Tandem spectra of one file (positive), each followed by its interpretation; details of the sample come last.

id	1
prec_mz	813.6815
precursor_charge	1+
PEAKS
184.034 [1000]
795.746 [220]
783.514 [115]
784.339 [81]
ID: Best ion formula, uncertain: C47H94N2O6P+. This scan alone may not settle the call. Much of the strong signal is not assigned to this ion. It comes off at 23.6 min.

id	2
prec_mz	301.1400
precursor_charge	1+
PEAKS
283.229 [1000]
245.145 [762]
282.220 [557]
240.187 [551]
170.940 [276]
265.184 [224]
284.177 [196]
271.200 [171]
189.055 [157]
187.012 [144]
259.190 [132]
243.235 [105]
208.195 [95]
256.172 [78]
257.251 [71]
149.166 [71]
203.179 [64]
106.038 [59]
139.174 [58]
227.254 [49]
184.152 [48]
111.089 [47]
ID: Best ion formula, uncertain: C16H22NaO4+. This scan alone may not settle the call. It comes off at 23.8 min.

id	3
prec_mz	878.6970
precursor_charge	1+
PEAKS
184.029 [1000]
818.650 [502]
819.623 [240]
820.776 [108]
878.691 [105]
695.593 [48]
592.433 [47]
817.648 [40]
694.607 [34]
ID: Best ion formula, uncertain: C52H97NO7P+. This scan alone may not settle the call. It comes off at 23.8 min.

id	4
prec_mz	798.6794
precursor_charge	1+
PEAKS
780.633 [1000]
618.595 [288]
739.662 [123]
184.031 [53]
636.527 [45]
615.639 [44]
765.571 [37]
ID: Best ion formula, uncertain: C47H92NO8+. This scan alone may not settle the call. It comes off at 23.8 min.

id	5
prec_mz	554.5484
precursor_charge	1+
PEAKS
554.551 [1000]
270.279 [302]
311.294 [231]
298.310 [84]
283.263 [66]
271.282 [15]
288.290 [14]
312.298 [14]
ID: Best ion formula, uncertain: C35H72NO3+. This scan alone may not settle the call. It comes off at 23.9 min.
Fragment ions: 270.279: C17H36NO+; 283.263: C18H35O2+; 288.290: C17H38NO2+; 298.310: C19H40NO+; 311.294: C20H39O2+; 554.551: precursor

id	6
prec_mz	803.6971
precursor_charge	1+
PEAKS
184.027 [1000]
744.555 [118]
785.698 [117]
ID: Best ion formula, uncertain: C46H96N2O6P+. This scan alone may not settle the call. It comes off at 23.9 min.

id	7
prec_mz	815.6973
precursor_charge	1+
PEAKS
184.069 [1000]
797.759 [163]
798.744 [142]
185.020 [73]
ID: The ion is C47H96N2O6P+. It comes off at 24.0 min.

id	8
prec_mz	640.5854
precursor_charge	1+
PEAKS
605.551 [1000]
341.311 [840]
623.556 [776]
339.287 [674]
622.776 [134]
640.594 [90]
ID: The ion is C39H78NO5+. This scan alone may not settle the call. It comes off at 24.1 min.

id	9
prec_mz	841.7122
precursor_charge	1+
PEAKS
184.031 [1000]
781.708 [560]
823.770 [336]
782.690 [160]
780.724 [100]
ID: Likely the lipid SM 44:2;O2 (C49H97N2O6P, [M+H]+). This scan alone may not settle the call. It comes off at 24.1 min.

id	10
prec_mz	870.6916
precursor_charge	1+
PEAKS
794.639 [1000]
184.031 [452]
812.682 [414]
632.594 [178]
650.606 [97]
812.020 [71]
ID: Likely the lipid PC 42:2 (C50H96NO8P, [M+H]+). This scan alone may not settle the call. It comes off at 24.2 min.
Fragment ions: 650.606: C41H80NO4+; 794.639: C47H89NO6P+ (C3H8O2 lost)

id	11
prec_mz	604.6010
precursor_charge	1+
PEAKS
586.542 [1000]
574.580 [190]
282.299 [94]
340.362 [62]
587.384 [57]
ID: Likely inorganic or metal-containing ion. It comes off at 24.3 min.

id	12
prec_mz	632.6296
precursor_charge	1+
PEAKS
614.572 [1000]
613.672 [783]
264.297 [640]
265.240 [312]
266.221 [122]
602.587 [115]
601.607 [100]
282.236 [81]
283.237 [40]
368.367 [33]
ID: The ion is C42H82NO2+. This scan alone may not settle the call. Much of the strong signal is not assigned to this ion. It comes off at 24.3 min.

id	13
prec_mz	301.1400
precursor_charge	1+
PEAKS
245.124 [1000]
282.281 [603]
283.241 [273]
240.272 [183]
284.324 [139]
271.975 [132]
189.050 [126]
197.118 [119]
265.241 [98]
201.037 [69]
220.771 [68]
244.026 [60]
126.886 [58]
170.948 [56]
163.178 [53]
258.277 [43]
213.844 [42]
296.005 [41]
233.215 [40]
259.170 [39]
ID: Best ion formula, uncertain: C16H22NaO4+. This scan alone may not settle the call. It comes off at 24.3 min.

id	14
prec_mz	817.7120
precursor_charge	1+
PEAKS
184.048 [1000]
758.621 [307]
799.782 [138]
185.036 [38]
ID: Best ion formula, uncertain: C47H98N2O6P+. This scan alone may not settle the call. It comes off at 24.4 min.

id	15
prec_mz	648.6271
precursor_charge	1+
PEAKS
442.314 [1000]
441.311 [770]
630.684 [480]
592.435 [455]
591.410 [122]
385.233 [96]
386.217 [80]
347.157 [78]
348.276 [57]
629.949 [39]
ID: The ion is C42H82NO3+. This scan alone may not settle the call. It comes off at 24.4 min.

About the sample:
Source: Homo sapiens
This injection: method: LC-MS positive mode, Orbitrap Velos, CSH column; extract: modified Folch chloroform/methanol; material: plasma
Study: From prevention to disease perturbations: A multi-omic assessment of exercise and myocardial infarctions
